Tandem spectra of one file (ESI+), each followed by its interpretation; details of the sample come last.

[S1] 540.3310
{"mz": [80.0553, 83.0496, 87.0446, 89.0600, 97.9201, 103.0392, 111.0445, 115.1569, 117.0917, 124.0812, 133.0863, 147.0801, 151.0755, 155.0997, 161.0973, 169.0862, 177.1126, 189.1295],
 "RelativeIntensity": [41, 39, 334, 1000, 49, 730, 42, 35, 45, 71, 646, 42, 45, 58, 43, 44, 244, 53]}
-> Low-mass fragments fit 133.0863 C6H13O3+, 103.0392 C4H7O3+, 89.0600 C4H9O2+, 87.0446 C4H7O2+. Often a marker: 133.0863 (polyethylene glycol unit), 89.0600 (polyethylene glycol unit); isomers are possible. tR 345 s.

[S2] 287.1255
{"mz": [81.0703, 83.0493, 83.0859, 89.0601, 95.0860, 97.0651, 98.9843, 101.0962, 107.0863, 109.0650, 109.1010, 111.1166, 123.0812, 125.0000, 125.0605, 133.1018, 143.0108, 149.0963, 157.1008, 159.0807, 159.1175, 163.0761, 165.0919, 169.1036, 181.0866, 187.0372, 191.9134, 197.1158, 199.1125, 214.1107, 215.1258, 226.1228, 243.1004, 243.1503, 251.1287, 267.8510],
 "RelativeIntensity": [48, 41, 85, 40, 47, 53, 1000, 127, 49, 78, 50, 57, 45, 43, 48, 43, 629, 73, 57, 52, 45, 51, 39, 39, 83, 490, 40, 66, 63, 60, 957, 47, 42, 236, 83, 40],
 "ion": ["C6H9+", "C5H7O+", "C6H11+", "", "C7H11+", "C6H9O+", "", "C6H13O+", "C8H11+", "C7H9O+", "C8H13+", "C8H15+", "C8H11O+", "", "C7H9O2+", "C10H13+", "C7H4NaO2+", "C10H13O+", "C12H13+", "C11H11O+", "C12H15+", "C10H11O2+", "", "", "C10H13O3+", "C9H8NaO3+", "", "", "C14H15O+", "", "", "", "C13H16NaO3+", "", "C14H19O4+", ""]}
-> Best ion formula, uncertain: C15H20NaO4+. tR 279 s.

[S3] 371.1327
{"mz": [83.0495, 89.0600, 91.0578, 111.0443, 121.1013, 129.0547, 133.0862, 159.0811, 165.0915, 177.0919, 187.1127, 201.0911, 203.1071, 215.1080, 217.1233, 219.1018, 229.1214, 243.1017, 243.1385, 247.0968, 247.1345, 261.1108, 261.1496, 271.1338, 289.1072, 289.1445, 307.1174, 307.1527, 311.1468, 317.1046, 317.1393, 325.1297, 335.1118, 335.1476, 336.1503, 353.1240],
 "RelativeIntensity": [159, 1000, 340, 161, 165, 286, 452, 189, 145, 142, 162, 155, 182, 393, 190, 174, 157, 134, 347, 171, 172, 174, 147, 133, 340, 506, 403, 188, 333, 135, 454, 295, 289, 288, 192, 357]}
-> Neutral losses: 2 H2O to 335.1118, CH2O2 + H2O to 307.1174. Low-mass fragments fit 133.0862 C6H13O3+, 121.1013 C9H13+, 111.0443 C6H7O2+, 89.0600 C4H9O2+, 83.0495 C5H7O+. Often a marker: 133.0862 (polyethylene glycol unit), 89.0600 (polyethylene glycol unit); isomers are possible. tR 293 s.

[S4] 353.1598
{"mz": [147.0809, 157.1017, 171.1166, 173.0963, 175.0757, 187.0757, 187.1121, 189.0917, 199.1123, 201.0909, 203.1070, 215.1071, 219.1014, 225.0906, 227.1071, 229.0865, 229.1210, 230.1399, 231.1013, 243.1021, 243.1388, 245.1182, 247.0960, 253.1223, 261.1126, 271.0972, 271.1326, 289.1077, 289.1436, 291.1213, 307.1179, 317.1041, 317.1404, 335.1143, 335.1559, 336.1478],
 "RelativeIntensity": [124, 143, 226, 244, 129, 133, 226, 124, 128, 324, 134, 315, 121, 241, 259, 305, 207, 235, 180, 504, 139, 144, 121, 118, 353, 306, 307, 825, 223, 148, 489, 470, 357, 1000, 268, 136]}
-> Neutral losses: C2H6O to 307.1179, CH2O2 + H2O to 289.1436, C6H12O6 to 173.0963. Low-mass fragments fit 171.1166 C13H15+, 157.1017 C12H13+. tR 221 s.

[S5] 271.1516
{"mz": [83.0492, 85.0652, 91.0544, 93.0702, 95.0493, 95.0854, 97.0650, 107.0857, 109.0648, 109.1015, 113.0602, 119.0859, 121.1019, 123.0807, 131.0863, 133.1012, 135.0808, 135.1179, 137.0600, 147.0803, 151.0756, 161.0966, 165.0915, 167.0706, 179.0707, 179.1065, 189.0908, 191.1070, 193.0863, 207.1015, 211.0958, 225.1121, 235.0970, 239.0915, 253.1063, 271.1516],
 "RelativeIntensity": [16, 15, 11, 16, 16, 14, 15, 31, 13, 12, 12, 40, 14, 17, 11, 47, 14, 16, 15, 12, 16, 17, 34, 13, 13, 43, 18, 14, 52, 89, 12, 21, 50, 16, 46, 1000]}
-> Low-mass fragments fit 135.1179 C10H15+, 133.1012 C10H13+, 131.0863 C10H11+, 121.1019 C9H13+, 119.0859 C9H11+, 109.1015 C8H13+, 107.0857 C8H11+, 95.0854 C7H11+, 93.0702 C7H9+, 91.0544 C7H7+, 85.0652 C5H9O+. tR 273 s.

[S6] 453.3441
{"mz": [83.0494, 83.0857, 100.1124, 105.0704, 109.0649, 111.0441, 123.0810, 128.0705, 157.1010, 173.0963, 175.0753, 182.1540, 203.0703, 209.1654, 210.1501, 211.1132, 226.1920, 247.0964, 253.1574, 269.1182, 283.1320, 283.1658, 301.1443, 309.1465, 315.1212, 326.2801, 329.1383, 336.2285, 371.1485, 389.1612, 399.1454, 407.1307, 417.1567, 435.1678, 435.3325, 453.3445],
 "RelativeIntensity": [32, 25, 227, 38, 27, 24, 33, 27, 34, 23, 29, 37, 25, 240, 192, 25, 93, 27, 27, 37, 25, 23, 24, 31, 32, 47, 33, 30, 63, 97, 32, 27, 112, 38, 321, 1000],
 "ion": ["C5H7O+", "C6H11+", "C6H14N+", "C8H9+", "C7H9O+", "C6H7O2+", "C8H11O+", "C6H10NO2+", "C12H13+", "C12H13O+", "C11H11O2+", "C11H20NO+", "C12H11O3+", "C12H21N2O+", "C12H20NO2+", "C15H15O+", "C12H24N3O+", "C14H15O4+", "", "", "", "C14H23N2O4+", "", "", "", "C18H36N3O2+", "", "C18H30N3O3+", "", "", "", "", "", "", "C24H43N4O3+", "precursor"]}
-> Best ion formula, uncertain: C24H45N4O4+. tR 285 s.

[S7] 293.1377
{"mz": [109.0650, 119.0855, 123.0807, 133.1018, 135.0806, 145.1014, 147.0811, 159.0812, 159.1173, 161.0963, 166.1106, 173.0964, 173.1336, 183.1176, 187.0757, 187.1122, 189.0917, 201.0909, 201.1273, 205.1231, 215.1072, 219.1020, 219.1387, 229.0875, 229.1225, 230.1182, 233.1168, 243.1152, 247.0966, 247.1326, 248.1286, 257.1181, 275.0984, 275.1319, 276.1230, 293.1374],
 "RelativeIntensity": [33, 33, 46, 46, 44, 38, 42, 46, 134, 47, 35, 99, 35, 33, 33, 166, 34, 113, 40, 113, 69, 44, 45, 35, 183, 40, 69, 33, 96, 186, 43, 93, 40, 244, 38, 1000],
 "ion": ["C7H9O+", "C9H11+", "C8H11O+", "C10H13+", "C9H11O+", "C11H13+", "C10H11O+", "C11H11O+", "C12H15+", "C11H13O+", "", "C12H13O+", "C13H17+", "C14H15+", "C12H11O2+", "C13H15O+", "C12H13O2+", "C13H13O2+", "C14H17O+", "C13H17O2+", "C14H15O2+", "C13H15O3+", "C14H19O2+", "C14H13O3+", "C15H17O2+", "", "C14H17O3+", "", "C14H15O4+", "C15H19O3+", "", "C16H17O3+", "", "", "", "precursor"]}
-> Composition C16H21O5+; not identified further. tR 311 s.

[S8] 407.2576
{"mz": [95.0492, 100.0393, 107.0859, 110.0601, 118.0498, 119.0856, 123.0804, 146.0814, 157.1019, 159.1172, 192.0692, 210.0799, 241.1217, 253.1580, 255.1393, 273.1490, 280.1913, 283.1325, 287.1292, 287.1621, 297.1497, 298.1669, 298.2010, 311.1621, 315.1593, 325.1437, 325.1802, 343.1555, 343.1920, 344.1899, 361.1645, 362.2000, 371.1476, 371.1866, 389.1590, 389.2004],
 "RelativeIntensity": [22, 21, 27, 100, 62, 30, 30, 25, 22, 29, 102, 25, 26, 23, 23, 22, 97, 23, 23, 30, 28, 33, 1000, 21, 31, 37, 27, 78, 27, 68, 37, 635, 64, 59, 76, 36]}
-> Neutral losses: C2H7N to 362.2000. Low-mass fragments fit 118.0498 C4H8NO3+, 110.0601 C6H8NO+. Ranked ion formulas (unconfirmed): C19H39N2O5S+ 0.11. tR 376 s.

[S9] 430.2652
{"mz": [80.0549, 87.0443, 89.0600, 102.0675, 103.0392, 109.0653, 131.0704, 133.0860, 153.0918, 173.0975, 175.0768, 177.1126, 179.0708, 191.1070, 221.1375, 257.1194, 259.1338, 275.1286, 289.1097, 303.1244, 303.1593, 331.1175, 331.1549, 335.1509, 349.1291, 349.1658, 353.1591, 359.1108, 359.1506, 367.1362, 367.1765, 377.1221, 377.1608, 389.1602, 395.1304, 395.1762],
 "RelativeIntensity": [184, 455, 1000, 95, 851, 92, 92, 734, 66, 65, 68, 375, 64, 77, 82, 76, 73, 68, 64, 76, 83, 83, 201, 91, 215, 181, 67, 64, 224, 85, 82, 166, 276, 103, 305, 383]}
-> Low-mass fragments fit 153.0918 C9H13O2+, 131.0704 C6H11O3+, 109.0653 C7H9O+, 103.0392 C4H7O3+, 89.0600 C4H9O2+, 87.0443 C4H7O2+. Often a marker: 89.0600 (polyethylene glycol unit); isomers are possible. Ranked ion formulas (unconfirmed): C18H40NO10+ 0.23. tR 320 s.

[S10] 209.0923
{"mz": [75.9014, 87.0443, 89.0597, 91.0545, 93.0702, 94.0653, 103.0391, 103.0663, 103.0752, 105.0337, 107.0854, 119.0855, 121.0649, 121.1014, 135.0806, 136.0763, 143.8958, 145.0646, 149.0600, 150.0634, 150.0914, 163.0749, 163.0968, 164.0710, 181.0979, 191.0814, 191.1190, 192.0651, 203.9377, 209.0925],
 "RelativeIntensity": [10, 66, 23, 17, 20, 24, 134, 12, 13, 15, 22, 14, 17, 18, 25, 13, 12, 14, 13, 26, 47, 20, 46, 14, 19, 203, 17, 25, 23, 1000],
 "ion": ["", "C4H7O2+", "C4H9O2+", "C7H7+", "C7H9+", "C6H8N+", "C4H7O3+", "", "", "C7H5O+", "C8H11+", "C9H11+", "C8H9O+", "C9H13+", "C9H11O+", "C8H10NO+", "", "", "C9H9O2+", "", "C9H12NO+", "", "", "C9H10NO2+", "C9H13N2O2+", "C10H11N2O2+", "", "C10H10NO3+", "", "precursor"]}
-> [M+H]+ of C10H12N2O3; probably Kynurenine, Nc1ccccc1C(=O)CC(N)C(=O)O or a near isomer. tR 99 s.
Possible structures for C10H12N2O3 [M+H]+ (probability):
- Kynurenine, Nc1ccccc1C(=O)CC(N)C(=O)O 0.47
- something else 0.53

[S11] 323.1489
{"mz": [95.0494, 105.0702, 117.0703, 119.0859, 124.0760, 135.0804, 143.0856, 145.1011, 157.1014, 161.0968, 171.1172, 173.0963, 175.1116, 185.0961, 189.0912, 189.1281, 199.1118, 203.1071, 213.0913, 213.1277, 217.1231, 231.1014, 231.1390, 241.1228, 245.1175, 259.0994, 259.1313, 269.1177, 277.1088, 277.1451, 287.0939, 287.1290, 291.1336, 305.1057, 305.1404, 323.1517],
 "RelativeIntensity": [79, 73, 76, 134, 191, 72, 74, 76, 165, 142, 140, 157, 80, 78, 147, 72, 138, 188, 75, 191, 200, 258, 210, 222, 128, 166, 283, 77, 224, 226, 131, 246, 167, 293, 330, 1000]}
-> Neutral losses: 2 H2O to 287.1290, 3 H2O to 269.1177, C6H10O5 to 161.0968, C6H12O6 to 143.0856. Low-mass fragments fit 171.1172 C13H15+, 157.1014 C12H13+, 145.1011 C11H13+, 143.0856 C11H11+, 124.0760 C7H10NO+, 119.0859 C9H11+, 117.0703 C9H9+, 105.0702 C8H9+, 95.0494 C6H7O+. tR 263 s.

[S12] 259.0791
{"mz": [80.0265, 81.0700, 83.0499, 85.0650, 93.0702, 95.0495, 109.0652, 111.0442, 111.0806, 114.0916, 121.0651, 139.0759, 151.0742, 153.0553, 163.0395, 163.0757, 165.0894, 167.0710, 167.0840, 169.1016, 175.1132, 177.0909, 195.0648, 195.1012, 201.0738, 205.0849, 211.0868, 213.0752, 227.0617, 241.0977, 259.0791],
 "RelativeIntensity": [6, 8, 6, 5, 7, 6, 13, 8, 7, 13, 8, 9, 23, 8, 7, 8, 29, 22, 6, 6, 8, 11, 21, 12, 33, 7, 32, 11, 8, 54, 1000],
 "ion": ["C5H4O+•", "C6H9+", "C5H7O+", "C5H9O+", "C7H9+", "C6H7O+", "C7H9O+", "C6H7O2+", "C7H11O+", "", "C8H9O+", "C8H11O2+", "C7H12NaO2+", "C8H9O3+", "C9H7O3+", "", "", "C9H11O3+", "", "", "", "", "", "", "C7H14NaO5+", "", "", "", "", "", "precursor"]}
-> C9H16NaO7+; most likely C9H16O7 as [M+Na]+. No structure assigned. Class: Carboxylic acids and derivatives. This ion alone may not settle the call. tR 180 s.

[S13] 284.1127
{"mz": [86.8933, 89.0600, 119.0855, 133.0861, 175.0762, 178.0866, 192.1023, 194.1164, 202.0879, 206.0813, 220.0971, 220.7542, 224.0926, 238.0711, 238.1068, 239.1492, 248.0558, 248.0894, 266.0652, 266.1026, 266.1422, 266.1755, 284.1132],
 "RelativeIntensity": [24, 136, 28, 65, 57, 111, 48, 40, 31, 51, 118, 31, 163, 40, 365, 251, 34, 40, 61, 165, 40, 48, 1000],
 "ion": ["", "C4H9O2+", "C9H11+", "C6H13O3+", "C11H11O2+", "C10H12NO2+", "C11H14NO2+", "", "", "C11H12NO3+", "C12H14NO3+", "", "C11H14NO4+", "C11H12NO5+", "C12H16NO4+", "", "", "", "", "C13H16NO5+", "", "", "precursor"]}
-> C13H18NO6+; most likely C13H17NO6 as [M+H]+. No structure assigned. tR 94 s.

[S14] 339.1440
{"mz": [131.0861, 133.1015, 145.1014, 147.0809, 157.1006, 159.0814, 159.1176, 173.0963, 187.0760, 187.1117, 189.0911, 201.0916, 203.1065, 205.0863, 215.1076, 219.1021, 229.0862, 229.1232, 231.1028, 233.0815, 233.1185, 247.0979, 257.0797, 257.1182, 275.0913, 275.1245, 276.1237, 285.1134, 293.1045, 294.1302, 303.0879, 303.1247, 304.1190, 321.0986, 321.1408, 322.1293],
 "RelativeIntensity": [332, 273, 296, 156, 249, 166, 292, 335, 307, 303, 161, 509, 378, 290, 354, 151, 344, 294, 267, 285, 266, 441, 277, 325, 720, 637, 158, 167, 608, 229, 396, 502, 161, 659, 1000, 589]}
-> Neutral losses: 3 H2O to 285.1134, C6H12O6 to 159.0814. Low-mass fragments fit 159.1176 C12H15+, 145.1014 C11H13+, 133.1015 C10H13+, 131.0861 C10H11+. tR 217 s.

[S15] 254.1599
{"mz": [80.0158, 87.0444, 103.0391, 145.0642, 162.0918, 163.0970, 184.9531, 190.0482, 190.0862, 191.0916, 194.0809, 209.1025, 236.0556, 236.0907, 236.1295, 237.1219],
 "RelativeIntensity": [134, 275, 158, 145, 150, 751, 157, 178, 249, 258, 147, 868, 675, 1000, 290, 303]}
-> Best ion formula, uncertain: C10H24NO6+. This spectrum alone may not be enough to confirm it. tR 111 s.

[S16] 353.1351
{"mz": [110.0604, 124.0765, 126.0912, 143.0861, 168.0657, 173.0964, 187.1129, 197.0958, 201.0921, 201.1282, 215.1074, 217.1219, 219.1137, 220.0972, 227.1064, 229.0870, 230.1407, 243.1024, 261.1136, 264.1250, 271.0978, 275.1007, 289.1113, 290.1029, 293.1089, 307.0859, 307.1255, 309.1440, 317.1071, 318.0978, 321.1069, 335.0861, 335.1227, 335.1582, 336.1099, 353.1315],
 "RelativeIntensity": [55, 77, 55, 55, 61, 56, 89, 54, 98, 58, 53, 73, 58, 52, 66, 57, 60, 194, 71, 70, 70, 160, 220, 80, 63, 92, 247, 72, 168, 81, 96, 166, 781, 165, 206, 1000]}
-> Neutral losses: NH3 to 336.1099, H2O + NH3 to 318.0978. Low-mass fragments fit 143.0861 C11H11+, 124.0765 C7H10NO+, 110.0604 C6H8NO+. tR 157 s.

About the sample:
Source given for the study: environmental samples
Mass spectrometer: Q-Exactive
Preparation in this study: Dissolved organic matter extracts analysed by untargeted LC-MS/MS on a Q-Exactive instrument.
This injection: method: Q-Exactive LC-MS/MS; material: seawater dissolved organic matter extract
Title: DOM Scripps Pier - 02162016
Keywords: dissolved organic matter, metabolomics, non-targted LC-MS/MS
Accession: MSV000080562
